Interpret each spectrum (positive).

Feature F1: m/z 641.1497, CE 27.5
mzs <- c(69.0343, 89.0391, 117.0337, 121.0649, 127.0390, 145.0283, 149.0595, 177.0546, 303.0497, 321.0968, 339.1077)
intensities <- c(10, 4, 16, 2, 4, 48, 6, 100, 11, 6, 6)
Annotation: Tentatively Quercetin-3-O-(6"-feruloyl)-.beta.-galactopyranoside, COc1cc(C=CC(=O)OCC2OC(Oc3c(-c4ccc(O)c(O)c4)oc4cc(O)cc(O)c4c3=O)C(O)C(O)C2O)ccc1O or a related isomer (C31H28O15, [M+H]+). Likely class: Flavonoids.
Peaks:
- m/z 69.0343 C4H5O+
- m/z 89.0391 C7H5+
- m/z 117.0337 C8H5O+
- m/z 127.0390 C6H7O3+
- m/z 145.0283 C9H5O2+
- m/z 149.0595 C9H9O2+
- m/z 177.0546 C10H9O3+
- m/z 303.0497 C15H11O7+
- m/z 321.0968 C16H17O7+
- m/z 339.1077 C16H19O8+
Structure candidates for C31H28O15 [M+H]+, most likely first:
- Quercetin-3-O-(6"-feruloyl)-.beta.-galactopyranoside, COc1cc(C=CC(=O)OCC2OC(Oc3c(-c4ccc(O)c(O)c4)oc4cc(O)cc(O)c4c3=O)C(O)C(O)C2O)ccc1O (0.15)
- something else (0.85)

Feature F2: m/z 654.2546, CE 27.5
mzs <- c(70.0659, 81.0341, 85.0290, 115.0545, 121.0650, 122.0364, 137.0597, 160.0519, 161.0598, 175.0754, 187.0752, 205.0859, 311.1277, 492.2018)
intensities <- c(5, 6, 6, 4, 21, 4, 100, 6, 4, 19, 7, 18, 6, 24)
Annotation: Tentative composition C34H40NO12+.
Peaks:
- m/z 70.0659 C4H8N+
- m/z 81.0341 C5H5O+
- m/z 85.0290 C4H5O2+
- m/z 121.0650 C8H9O+
- m/z 137.0597 C8H9O2+
- m/z 161.0598 C10H9O2+
- m/z 175.0754 C11H11O2+
- m/z 187.0752 C12H11O2+
- m/z 205.0859 C12H13O3+
- m/z 311.1277 C19H19O4+
- m/z 492.2018 C28H30NO7+

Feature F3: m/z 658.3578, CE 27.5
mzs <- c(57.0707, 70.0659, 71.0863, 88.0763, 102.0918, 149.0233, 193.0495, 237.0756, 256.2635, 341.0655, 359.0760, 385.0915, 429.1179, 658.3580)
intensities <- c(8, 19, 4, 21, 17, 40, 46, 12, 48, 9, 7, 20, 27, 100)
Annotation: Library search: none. Ranked ion formulas (unconfirmed): C36H52NO10+ (80% of fragment height). If C36H52NO10+: fragments: 429.1179 C22H21O9+, 385.0915 C20H17O8+, 359.0760 C18H15O8+, 341.0655 C18H13O7+, 256.2635 C16H34NO+, 237.0756 C12H13O5+, 193.0495 C10H9O4+, 149.0233 C8H5O3+, 102.0918 C5H12NO+, 88.0763 C4H10NO+, 71.0863 C5H11+, 70.0659 C4H8N+, 57.0707 C4H9+.

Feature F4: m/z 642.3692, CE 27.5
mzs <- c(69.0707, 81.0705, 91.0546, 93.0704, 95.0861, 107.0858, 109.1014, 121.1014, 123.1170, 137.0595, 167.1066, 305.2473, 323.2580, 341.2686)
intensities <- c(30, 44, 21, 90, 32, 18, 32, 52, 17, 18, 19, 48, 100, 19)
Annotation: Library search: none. Ranked ion formulas (unconfirmed): C29H56NO14+ (74% of fragment height). If C29H56NO14+: peaks explained: 341.2686 C20H37O4+, 323.2580 C20H35O3+, 305.2473 C20H33O2+, 167.1066 C10H15O2+, 137.0595 C8H9O2+, 123.1170 C9H15+, 121.1014 C9H13+, 109.1014 C8H13+, 107.0858 C8H11+, 95.0861 C7H11+, 93.0704 C7H9+, 91.0546 C7H7+, 81.0705 C6H9+, 69.0707 C5H9+.

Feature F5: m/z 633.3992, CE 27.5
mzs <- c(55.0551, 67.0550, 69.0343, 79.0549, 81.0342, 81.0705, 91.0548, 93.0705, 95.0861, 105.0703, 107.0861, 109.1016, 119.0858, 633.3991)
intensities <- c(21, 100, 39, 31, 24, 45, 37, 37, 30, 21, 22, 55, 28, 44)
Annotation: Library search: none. Formula: undetermined. By mass alone: 119.0858 C9H11+, 109.1016 C8H13+, 107.0861 C8H11+, 105.0703 C8H9+, 95.0861 C7H11+, 93.0705 C7H9+, 91.0548 C7H7+. Commonly read as 91.0548 (benzyl or tropylium), though other structures fit.

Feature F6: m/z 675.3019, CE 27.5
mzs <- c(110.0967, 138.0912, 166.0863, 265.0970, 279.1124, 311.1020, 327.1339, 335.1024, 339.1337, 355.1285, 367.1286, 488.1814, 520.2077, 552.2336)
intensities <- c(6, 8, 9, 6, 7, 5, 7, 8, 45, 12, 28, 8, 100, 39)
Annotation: Ion C36H43N4O9+, likely [M+H]+ of C36H42N4O9; structure open.
Peaks:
- m/z 110.0967 C7H12N+
- m/z 138.0912 C8H12NO+
- m/z 166.0863 C9H12NO2+
- m/z 265.0970 C16H13N2O2+
- m/z 279.1124 C17H15N2O2+
- m/z 327.1339 C18H19N2O4+
- m/z 335.1024 C19H15N2O4+
- m/z 339.1337 C19H19N2O4+
- m/z 355.1285 C19H19N2O5+
- m/z 367.1286 C20H19N2O5+
- m/z 488.1814 C27H26N3O6+
- m/z 520.2077 C28H30N3O7+
- m/z 552.2336 C29H34N3O8+

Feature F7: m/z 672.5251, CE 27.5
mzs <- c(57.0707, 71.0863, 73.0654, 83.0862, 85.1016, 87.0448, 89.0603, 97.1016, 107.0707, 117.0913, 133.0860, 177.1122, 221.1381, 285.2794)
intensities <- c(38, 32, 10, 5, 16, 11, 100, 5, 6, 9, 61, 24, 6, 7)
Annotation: Tentatively CCCCCCCCCCCCCCOCCOCCOCCOCCOCCOCCOCCOCCOCCOCCO or a related isomer (C34H70O11, [M+NH4]+).
Peaks:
- m/z 57.0707 C4H9+
- m/z 71.0863 C5H11+
- m/z 73.0654 C4H9O+
- m/z 83.0862 C6H11+
- m/z 85.1016 C6H13+
- m/z 87.0448 C4H7O2+
- m/z 89.0603 C4H9O2+
- m/z 97.1016 C7H13+
- m/z 107.0707 C4H11O3+
- m/z 117.0913 C6H13O2+
- m/z 133.0860 C6H13O3+
- m/z 177.1122 C8H17O4+
- m/z 221.1381 C10H21O5+
- m/z 285.2794 C18H37O2+
Structure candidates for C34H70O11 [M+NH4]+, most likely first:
- CCCCCCCCCCCCCCOCCOCCOCCOCCOCCOCCOCCOCCOCCOCCO (0.59)
- something else (0.41)

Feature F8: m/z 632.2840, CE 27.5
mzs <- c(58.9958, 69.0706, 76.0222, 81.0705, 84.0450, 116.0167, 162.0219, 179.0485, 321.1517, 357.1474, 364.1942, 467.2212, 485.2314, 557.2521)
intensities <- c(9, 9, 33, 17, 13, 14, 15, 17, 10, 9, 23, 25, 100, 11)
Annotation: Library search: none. Formula: undetermined. Precursor loses C2H5NO2 to 557.2521.

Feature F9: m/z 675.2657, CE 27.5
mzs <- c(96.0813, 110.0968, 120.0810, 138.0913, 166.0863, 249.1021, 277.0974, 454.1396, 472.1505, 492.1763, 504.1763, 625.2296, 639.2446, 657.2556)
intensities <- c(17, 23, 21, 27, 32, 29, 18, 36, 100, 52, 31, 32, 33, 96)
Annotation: Ion C35H39N4O10+, likely [M+H]+ of C35H38N4O10; structure open. Likely class: Tetrapyrroles and derivatives.
Peaks:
- m/z 96.0813 C6H10N+
- m/z 110.0968 C7H12N+
- m/z 120.0810 C8H10N+
- m/z 138.0913 C8H12NO+
- m/z 166.0863 C9H12NO2+
- m/z 249.1021 C16H13N2O+
- m/z 277.0974 C17H13N2O2+
- m/z 454.1396 C26H20N3O5+
- m/z 472.1505 C26H22N3O6+
- m/z 492.1763 C26H26N3O7+
- m/z 504.1763 C27H26N3O7+
- m/z 625.2296 C34H33N4O8+ (loss of CH6O2)
- m/z 639.2446 C35H35N4O8+ (loss of 2 H2O)
- m/z 657.2556 C35H37N4O9+ (loss of H2O)

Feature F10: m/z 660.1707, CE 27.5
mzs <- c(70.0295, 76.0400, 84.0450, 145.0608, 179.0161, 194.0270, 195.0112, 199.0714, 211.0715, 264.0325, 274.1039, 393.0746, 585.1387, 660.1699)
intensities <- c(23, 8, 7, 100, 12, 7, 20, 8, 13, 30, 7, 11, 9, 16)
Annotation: Ion C26H34N3O15S+, likely [M+H]+ of C26H33N3O15S; structure open. Likely class: Carboxylic acids and derivatives.
Peaks:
- m/z 70.0295 C3H4NO+
- m/z 76.0400 C2H6NO2+
- m/z 84.0450 C4H6NO+
- m/z 145.0608 C5H9N2O3+
- m/z 179.0161 C9H7O2S+
- m/z 194.0270 C9H8NO2S+
- m/z 195.0112 C9H7O3S+
- m/z 199.0714 C8H11N2O4+
- m/z 211.0715 C9H11N2O4+
- m/z 264.0325 C12H10NO4S+
- m/z 274.1039 C10H16N3O6+
- m/z 393.0746 C17H17N2O7S+
- m/z 585.1387 C24H29N2O13S+ (loss of C2H5NO2)
- m/z 660.1699 precursor

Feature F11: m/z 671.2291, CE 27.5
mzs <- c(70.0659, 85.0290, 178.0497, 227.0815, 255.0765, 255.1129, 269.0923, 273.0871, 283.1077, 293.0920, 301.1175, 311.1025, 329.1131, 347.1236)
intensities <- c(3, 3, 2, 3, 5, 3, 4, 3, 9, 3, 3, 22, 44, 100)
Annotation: Tentative composition C29H39N2O16+.
Peaks:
- m/z 255.0765 C14H11N2O3+
- m/z 269.0923 C15H13N2O3+
- m/z 283.1077 C16H15N2O3+
- m/z 311.1025 C17H15N2O4+
- m/z 329.1131 C17H17N2O5+
- m/z 347.1236 C17H19N2O6+

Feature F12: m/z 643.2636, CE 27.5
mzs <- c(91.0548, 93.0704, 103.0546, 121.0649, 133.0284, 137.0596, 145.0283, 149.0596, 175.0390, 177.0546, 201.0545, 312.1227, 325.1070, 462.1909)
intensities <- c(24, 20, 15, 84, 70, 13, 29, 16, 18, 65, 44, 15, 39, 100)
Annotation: Tentatively Cannabisin E, COc1cc(C(O)C(Oc2ccc(C=CC(=O)NCCc3ccc(O)cc3)cc2OC)C(=O)NCCc2ccc(O)cc2)ccc1O (C36H38N2O9, [M+H]+).
Peaks:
- m/z 91.0548 C7H7+
- m/z 93.0704 C7H9+
- m/z 103.0546 C8H7+
- m/z 121.0649 C8H9O+
- m/z 133.0284 C8H5O2+
- m/z 137.0596 C8H9O2+
- m/z 145.0283 C9H5O2+
- m/z 149.0596 C9H9O2+
- m/z 175.0390 C10H7O3+
- m/z 177.0546 C10H9O3+
- m/z 201.0545 C12H9O3+
- m/z 312.1227 C18H18NO4+
- m/z 325.1070 C19H17O5+
- m/z 462.1909 C27H28NO6+
Structure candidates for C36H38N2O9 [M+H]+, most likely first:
- Cannabisin E, COc1cc(C(O)C(Oc2ccc(C=CC(=O)NCCc3ccc(O)cc3)cc2OC)C(=O)NCCc2ccc(O)cc2)ccc1O (0.58)
- COc1cc(C=CC(=O)NCCc2ccc(O)cc2)cc(OC(C(=O)NCCc2ccc(O)cc2)C(O)c2ccc(O)c(OC)c2)c1 (0.11)
- something else (0.31)

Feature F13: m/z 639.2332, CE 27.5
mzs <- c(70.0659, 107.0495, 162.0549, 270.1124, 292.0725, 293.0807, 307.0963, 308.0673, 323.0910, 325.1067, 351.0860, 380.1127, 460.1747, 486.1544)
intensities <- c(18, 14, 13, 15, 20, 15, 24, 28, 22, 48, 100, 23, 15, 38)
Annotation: Ion C36H35N2O9+, likely [M+H]+ of C36H34N2O9; structure open.
Peaks:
- m/z 70.0659 C4H8N+
- m/z 107.0495 C7H7O+
- m/z 162.0549 C9H8NO2+
- m/z 270.1124 C16H16NO3+
- m/z 292.0725 C18H12O4+•
- m/z 293.0807 C18H13O4+
- m/z 307.0963 C19H15O4+
- m/z 308.0673 C18H12O5+•
- m/z 323.0910 C19H15O5+
- m/z 325.1067 C19H17O5+
- m/z 351.0860 C20H15O6+
- m/z 380.1127 C21H18NO6+
- m/z 460.1747 C27H26NO6+
- m/z 486.1544 C28H24NO7+
Structure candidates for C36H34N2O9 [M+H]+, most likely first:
- COc1cc(C2Oc3c(OC)cc(C=CC(=O)NC=Cc4ccc(O)cc4)cc3C2C(=O)NCC(O)c2ccc(O)cc2)ccc1O (in silico) (0.15)
- something else (0.85)

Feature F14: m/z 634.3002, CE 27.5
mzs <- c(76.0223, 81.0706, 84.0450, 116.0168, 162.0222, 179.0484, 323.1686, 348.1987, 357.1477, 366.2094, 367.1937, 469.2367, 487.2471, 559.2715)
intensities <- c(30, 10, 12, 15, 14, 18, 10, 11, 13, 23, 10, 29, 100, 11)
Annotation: Ion C28H48N3O11S+, likely [M+H]+ of C28H47N3O11S; structure open. Likely class: Carboxylic acids and derivatives.
Peaks:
- m/z 76.0223 C2H6NS+
- m/z 81.0706 C6H9+
- m/z 84.0450 C4H6NO+
- m/z 116.0168 C4H6NOS+
- m/z 162.0222 C5H8NO3S+
- m/z 323.1686 C18H27O3S+
- m/z 348.1987 C20H30NO2S+
- m/z 357.1477 C16H25N2O5S+
- m/z 366.2094 C20H32NO3S+
- m/z 367.1937 C20H31O4S+
- m/z 469.2367 C23H37N2O6S+
- m/z 487.2471 C23H39N2O7S+

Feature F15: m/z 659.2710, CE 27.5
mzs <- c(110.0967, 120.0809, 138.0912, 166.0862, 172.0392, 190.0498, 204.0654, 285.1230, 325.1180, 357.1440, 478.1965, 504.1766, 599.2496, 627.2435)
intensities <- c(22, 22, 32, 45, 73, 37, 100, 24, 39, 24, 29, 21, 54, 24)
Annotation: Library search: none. Ranked ion formulas (unconfirmed): C35H39N4O9+ (96% of fragment height). Precursor loses C2H4O2 to 599.2496. By mass alone: 138.0912 C8H12NO+, 120.0809 C8H10N+, 110.0967 C7H12N+. Commonly read as 120.0809 (phenylalanine immonium), though other structures fit.

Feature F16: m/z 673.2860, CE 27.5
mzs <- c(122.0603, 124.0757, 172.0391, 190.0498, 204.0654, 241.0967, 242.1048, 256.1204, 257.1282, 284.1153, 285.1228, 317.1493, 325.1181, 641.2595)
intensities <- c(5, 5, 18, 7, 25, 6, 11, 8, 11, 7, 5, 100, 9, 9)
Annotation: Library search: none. Formula: undetermined. By mass alone: 124.0757 C7H10NO+, 122.0603 C7H8NO+.

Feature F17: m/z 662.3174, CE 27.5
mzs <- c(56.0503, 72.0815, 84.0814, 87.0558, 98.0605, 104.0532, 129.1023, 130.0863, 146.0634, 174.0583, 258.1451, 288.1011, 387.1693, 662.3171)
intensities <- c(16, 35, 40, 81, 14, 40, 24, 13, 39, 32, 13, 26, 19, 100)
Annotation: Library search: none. Formula: undetermined. By mass alone: 130.0863 C6H12NO2+, 129.1023 C6H13N2O+, 98.0605 C5H8NO+, 87.0558 C3H7N2O+.

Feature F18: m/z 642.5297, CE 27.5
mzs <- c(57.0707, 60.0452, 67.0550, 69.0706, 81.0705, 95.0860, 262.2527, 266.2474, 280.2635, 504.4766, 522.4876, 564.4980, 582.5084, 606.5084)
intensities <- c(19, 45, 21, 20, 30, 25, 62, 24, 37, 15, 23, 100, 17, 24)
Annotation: Tentative composition C37H72NO7+.
Peaks:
- m/z 57.0707 C4H9+
- m/z 67.0550 C5H7+
- m/z 69.0706 C5H9+
- m/z 81.0705 C6H9+
- m/z 95.0860 C7H11+
- m/z 262.2527 C18H32N+
- m/z 266.2474 C17H32NO+
- m/z 280.2635 C18H34NO+
- m/z 504.4766 C33H62NO2+
- m/z 522.4876 C33H64NO3+
- m/z 564.4980 C35H66NO4+ (loss of C2H6O3)
- m/z 582.5084 C35H68NO5+ (loss of C2H4O2)
- m/z 606.5084 C37H68NO5+ (loss of 2 H2O)

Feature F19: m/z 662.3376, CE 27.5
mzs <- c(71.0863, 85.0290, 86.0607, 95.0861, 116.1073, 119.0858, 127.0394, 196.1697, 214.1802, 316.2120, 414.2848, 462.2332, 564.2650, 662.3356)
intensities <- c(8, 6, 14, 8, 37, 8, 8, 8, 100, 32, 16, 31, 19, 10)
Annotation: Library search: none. Ranked ion formulas (unconfirmed): C31H52NO14+ (86% of fragment height). If C31H52NO14+: fragment formulas: 564.2650 C25H42NO13+, 462.2332 C21H36NO10+, 414.2848 C22H40NO6+, 316.2120 C16H30NO5+, 214.1802 C12H24NO2+, 196.1697 C12H22NO+, 127.0394 C6H7O3+, 119.0858 C9H11+, 95.0861 C7H11+, 85.0290 C4H5O2+, 71.0863 C5H11+.

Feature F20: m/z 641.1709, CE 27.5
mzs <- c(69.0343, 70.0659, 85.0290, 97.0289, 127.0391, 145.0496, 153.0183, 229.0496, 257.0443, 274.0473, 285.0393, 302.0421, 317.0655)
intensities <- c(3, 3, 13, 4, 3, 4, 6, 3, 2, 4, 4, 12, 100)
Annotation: Ion C28H33O17+, likely [M+H]+ of C28H32O17; structure open.
Peaks:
- m/z 85.0290 C4H5O2+
- m/z 97.0289 C5H5O2+
- m/z 153.0183 C7H5O4+
- m/z 285.0393 C15H9O6+
- m/z 302.0421 C15H10O7+•
- m/z 317.0655 C16H13O7+
Structure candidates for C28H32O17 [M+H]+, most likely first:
- Isorhamnetin 3-gentiobioside, COc1cc(-c2oc3cc(O)cc(O)c3c(=O)c2OC2OC(COC3OC(CO)C(O)C(O)C3O)C(O)C(O)C2O)ccc1O (0.30)
- Isorhamnetin 3-sophoroside, COc1cc(-c2oc3cc(O)cc(O)c3c(=O)c2OC2OC(CO)C(O)C(O)C2OC2OC(CO)C(O)C(O)C2O)ccc1O (0.09)
- RH-Mpap, COc1cc(O)c2c(=O)c(OC3OC(CO)C(O)C(O)C3OC3OC(CO)C(O)C(O)C3O)c(-c3ccc(O)c(O)c3)oc2c1 (0.03)
- something else (0.58)

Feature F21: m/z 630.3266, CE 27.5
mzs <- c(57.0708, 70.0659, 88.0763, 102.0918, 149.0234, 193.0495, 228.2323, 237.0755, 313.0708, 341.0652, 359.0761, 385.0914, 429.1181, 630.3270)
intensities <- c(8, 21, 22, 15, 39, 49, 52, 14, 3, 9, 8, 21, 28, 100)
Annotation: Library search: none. Ranked ion formulas (unconfirmed): C34H48NO10+ (81% of fragment height). If C34H48NO10+: main product ions: 429.1181 C22H21O9+, 385.0914 C20H17O8+, 359.0761 C18H15O8+, 341.0652 C18H13O7+, 313.0708 C17H13O6+, 237.0755 C12H13O5+, 228.2323 C14H30NO+, 193.0495 C10H9O4+, 149.0234 C8H5O3+, 102.0918 C5H12NO+, 88.0763 C4H10NO+, 70.0659 C4H8N+, 57.0708 C4H9+.

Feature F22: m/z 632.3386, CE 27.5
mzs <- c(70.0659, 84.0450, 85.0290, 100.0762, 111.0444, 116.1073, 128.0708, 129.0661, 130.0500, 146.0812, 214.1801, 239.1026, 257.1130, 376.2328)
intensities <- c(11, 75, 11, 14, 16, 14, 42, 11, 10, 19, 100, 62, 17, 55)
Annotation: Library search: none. Formula: undetermined. By mass alone: 146.0812 C6H12NO3+, 130.0500 C5H8NO3+, 129.0661 C5H9N2O2+, 128.0708 C6H10NO2+, 116.1073 C6H14NO+, 111.0444 C6H7O2+, 100.0762 C5H10NO+, 85.0290 C4H5O2+.

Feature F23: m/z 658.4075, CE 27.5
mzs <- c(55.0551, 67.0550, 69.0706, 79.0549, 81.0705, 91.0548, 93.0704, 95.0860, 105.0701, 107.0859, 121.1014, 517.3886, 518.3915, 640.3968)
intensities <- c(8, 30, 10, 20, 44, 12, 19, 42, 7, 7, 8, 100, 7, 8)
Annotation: Tentative composition C34H61NO9P+.
Peaks:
- m/z 55.0551 C4H7+
- m/z 67.0550 C5H7+
- m/z 69.0706 C5H9+
- m/z 79.0549 C6H7+
- m/z 81.0705 C6H9+
- m/z 91.0548 C7H7+
- m/z 93.0704 C7H9+
- m/z 95.0860 C7H11+
- m/z 105.0701 C8H9+
- m/z 107.0859 C8H11+
- m/z 121.1014 C9H13+
- m/z 517.3886 C32H53O5+
- m/z 640.3968 C34H59NO8P+ (loss of H2O)

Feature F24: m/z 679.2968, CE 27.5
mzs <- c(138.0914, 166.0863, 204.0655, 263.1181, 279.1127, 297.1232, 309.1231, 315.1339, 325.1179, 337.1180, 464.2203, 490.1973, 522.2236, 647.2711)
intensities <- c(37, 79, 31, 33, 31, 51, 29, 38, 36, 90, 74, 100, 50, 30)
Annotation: Tentatively Hv-NCC-1, COC(=O)C1C(=O)c2c([nH]c(Cc3[nH]c(C=O)c(C)c3CCO)c2C)C1c1[nH]c(CC2NC(=O)C(C(O)CO)=C2C)c(C)c1CCC(=O)O (C35H42N4O10, [M+H]+).
Peaks:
- m/z 138.0914 C8H12NO+
- m/z 166.0863 C9H12NO2+
- m/z 204.0655 C11H10NO3+
- m/z 263.1181 C17H15N2O+
- m/z 279.1127 C17H15N2O2+
- m/z 297.1232 C17H17N2O3+
- m/z 309.1231 C18H17N2O3+
- m/z 315.1339 C17H19N2O4+
- m/z 325.1179 C18H17N2O4+
- m/z 337.1180 C19H17N2O4+
- m/z 490.1973 C27H28N3O6+
- m/z 522.2236 C28H32N3O7+
- m/z 647.2711 C34H39N4O9+ (loss of CH4O)
Structure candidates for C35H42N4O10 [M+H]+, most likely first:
- Hv-NCC-1, COC(=O)C1C(=O)c2c([nH]c(Cc3[nH]c(C=O)c(C)c3CCO)c2C)C1c1[nH]c(CC2NC(=O)C(C(O)CO)=C2C)c(C)c1CCC(=O)O (0.58)
- something else (0.42)

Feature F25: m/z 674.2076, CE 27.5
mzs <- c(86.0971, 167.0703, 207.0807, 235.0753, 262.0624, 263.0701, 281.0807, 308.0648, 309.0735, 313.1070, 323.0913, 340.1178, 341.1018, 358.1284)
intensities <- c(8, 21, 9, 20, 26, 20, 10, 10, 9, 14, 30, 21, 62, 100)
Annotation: Tentative composition C32H36NO15+.
Peaks:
- m/z 86.0971 C5H12N+
- m/z 167.0703 C9H11O3+
- m/z 207.0807 C15H11O+
- m/z 235.0753 C16H11O2+
- m/z 262.0624 C17H10O3+•
- m/z 263.0701 C17H11O3+
- m/z 281.0807 C17H13O4+
- m/z 313.1070 C18H17O5+
- m/z 323.0913 C19H15O5+
- m/z 340.1178 C19H18NO5+
- m/z 341.1018 C19H17O6+
- m/z 358.1284 C19H20NO6+

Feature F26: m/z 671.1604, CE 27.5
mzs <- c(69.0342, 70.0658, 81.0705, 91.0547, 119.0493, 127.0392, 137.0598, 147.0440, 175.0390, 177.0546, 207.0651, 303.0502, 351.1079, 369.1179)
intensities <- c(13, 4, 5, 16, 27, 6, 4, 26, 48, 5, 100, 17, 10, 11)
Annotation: Tentatively COc1cc(C=CC(=O)OCC2OC(Oc3c(-c4ccc(O)c(O)c4)oc4cc(O)cc(O)c4c3=O)C(O)C(O)C2O)cc(OC)c1O or a related isomer (C32H30O16, [M+H]+).
Peaks:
- m/z 69.0342 C4H5O+
- m/z 81.0705 C6H9+
- m/z 91.0547 C7H7+
- m/z 119.0493 C8H7O+
- m/z 127.0392 C6H7O3+
- m/z 137.0598 C8H9O2+
- m/z 147.0440 C9H7O2+
- m/z 175.0390 C10H7O3+
- m/z 177.0546 C10H9O3+
- m/z 207.0651 C11H11O4+
- m/z 303.0502 C15H11O7+
- m/z 351.1079 C17H19O8+
- m/z 369.1179 C17H21O9+
Structure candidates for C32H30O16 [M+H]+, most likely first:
- COc1cc(C=CC(=O)OCC2OC(Oc3c(-c4ccc(O)c(O)c4)oc4cc(O)cc(O)c4c3=O)C(O)C(O)C2O)cc(OC)c1O (0.34)
- COc1cc(C=CC(=O)OCC2OC(Oc3cc(O)c4c(=O)c(O)c(-c5ccc(O)c(O)c5)oc4c3)C(O)C(O)C2O)cc(OC)c1O (in silico) (0.08)
- something else (0.58)

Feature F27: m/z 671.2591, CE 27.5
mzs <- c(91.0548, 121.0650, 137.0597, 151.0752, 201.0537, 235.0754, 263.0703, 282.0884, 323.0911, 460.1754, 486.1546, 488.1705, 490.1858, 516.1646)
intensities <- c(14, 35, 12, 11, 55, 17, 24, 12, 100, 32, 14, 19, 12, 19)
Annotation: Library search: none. Formula: undetermined. By mass alone: 121.0650 C8H9O+, 91.0548 C7H7+.

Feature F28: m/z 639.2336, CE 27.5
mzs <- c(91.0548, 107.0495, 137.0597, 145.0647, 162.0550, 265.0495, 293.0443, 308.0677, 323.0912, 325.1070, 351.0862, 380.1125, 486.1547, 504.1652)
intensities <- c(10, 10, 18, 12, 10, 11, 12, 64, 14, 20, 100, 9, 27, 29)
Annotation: Ion C36H35N2O9+, likely [M+H]+ of C36H34N2O9; structure open.
Peaks:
- m/z 91.0548 C7H7+
- m/z 107.0495 C7H7O+
- m/z 137.0597 C8H9O2+
- m/z 145.0647 C10H9O+
- m/z 162.0550 C9H8NO2+
- m/z 265.0495 C16H9O4+
- m/z 293.0443 C17H9O5+
- m/z 308.0677 C18H12O5+•
- m/z 323.0912 C19H15O5+
- m/z 325.1070 C19H17O5+
- m/z 351.0862 C20H15O6+
- m/z 380.1125 C21H18NO6+
- m/z 486.1547 C28H24NO7+
- m/z 504.1652 C28H26NO8+
Structure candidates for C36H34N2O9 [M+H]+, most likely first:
- COc1cc(C2Oc3c(OC)cc(C=CC(=O)NC=Cc4ccc(O)cc4)cc3C2C(=O)NCC(O)c2ccc(O)cc2)ccc1O (in silico) (0.07)
- COc1cc(C=C(Oc2ccc(C=CC(=O)NC=Cc3ccc(O)cc3)cc2OC)C(=O)NCC(O)c2ccc(O)cc2)ccc1O (in silico) (0.05)
- something else (0.88)

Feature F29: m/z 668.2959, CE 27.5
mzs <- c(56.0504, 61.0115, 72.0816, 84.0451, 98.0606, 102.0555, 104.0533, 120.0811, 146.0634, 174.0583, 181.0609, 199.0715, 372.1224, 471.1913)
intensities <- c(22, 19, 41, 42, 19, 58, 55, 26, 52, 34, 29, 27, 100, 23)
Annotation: Tentative composition C30H46N5O10S+.
Peaks:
- m/z 56.0504 C3H6N+
- m/z 61.0115 C2H5S+
- m/z 72.0816 C4H10N+
- m/z 84.0451 C4H6NO+
- m/z 98.0606 C5H8NO+
- m/z 102.0555 C4H8NO2+
- m/z 104.0533 C4H10NS+
- m/z 120.0811 C8H10N+
- m/z 146.0634 C6H12NOS+
- m/z 174.0583 C7H12NO2S+
- m/z 181.0609 C8H9N2O3+
- m/z 199.0715 C8H11N2O4+
- m/z 372.1224 C15H22N3O6S+

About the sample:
Organism listed for the study: Portulaca oleracea
Acquired on: Q Exactive
Data set: Reference metabolome of Portulaca oleracea, several tissues, redundant spectra removed
